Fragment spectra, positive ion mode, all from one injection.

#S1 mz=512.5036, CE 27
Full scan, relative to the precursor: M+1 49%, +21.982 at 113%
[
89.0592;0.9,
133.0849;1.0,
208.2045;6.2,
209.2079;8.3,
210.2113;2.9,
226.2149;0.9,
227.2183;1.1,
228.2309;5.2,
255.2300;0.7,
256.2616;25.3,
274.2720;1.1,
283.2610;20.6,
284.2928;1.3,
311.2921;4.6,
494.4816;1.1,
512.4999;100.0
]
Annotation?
Ion formula probably C32H66NO3+. RT = 645 s.
Fragment ions: m/z 512.4999 C32H66NO3+ precursor; m/z 311.2921 C20H39O2+; m/z 284.2928 C18H38NO+; m/z 283.2610 C18H35O2+; m/z 274.2720 C16H36NO2+; m/z 256.2616 C16H34NO+; m/z 228.2309 C14H30NO+; m/z 208.2045 C14H26N+

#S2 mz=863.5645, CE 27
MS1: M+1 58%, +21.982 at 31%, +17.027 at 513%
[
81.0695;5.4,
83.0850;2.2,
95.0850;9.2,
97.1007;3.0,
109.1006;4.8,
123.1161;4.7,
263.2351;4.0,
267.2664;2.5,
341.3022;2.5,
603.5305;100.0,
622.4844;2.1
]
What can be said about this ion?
A weak lead: PI 36:2, C45H83O13P, [M+H]+. RT = 646 s.
Fragment ions: m/z 603.5305 C39H71O4+; m/z 263.2351 C18H31O+; m/z 123.1161 C9H15+; m/z 109.1006 C8H13+; m/z 95.0850 C7H11+; m/z 81.0695 C6H9+

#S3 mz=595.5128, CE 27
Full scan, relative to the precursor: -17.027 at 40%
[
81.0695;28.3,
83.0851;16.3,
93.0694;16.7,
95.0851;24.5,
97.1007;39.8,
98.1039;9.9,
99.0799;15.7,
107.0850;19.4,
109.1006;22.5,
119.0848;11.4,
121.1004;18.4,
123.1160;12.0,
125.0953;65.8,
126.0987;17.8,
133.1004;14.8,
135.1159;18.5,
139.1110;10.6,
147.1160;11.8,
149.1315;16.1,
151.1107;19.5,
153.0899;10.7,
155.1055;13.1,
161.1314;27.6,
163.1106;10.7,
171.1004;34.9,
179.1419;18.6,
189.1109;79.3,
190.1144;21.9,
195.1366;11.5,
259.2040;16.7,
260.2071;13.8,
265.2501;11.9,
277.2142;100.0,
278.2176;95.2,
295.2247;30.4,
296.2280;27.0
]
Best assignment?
Ion C36H68NO5+, likely [M+NH4]+ of C36H64O5; structure open. What was isolated is the M+1 isotope of that ion. RT = 647 s

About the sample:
Organism: Helicoverpa armigera
Acquired on: Thermo Fusion Tribrid Orbitrap
Material: whole larvae
Treatment: artificial diet (control)
Method: positive mode
Medium: artificial diet
Time: late response (48 h)
Sample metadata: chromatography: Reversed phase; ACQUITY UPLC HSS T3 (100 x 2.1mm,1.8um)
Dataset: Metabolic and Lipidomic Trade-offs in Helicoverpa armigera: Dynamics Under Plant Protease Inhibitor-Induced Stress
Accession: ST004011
